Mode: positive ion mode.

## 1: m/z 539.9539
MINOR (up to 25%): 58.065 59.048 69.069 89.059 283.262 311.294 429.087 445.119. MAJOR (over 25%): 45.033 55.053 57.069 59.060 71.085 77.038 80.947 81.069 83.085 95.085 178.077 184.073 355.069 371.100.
No confident formula. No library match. RT = 19.7 min

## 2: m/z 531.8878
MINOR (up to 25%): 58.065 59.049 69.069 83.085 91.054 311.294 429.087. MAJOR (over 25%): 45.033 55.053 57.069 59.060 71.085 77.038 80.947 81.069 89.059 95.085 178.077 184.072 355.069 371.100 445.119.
Fragments with one fitting formula: 91.054 C7H7+, 58.065 C3H8N+. No confident formula. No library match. RT = 19.7 min

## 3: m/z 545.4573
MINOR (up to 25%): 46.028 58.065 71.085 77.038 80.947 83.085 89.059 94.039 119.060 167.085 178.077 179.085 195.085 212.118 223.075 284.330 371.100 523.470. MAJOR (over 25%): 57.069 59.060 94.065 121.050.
Fragments with one fitting formula: 94.065 C6H8N+, 83.085 C6H11+, 58.065 C3H8N+. No confident formula. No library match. RT = 19.7 min

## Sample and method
Study organism: Water
Preparation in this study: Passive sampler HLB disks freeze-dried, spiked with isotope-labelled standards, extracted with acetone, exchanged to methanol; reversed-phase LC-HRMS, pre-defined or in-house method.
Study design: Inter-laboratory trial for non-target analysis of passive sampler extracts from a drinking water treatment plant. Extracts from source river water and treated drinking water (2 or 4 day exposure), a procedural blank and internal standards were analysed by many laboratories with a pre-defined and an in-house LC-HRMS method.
Sample metadata: method: pre-defined method, reversed-phase LC-HRMS; material: river water passive sampler extract
Tags: Network
Repository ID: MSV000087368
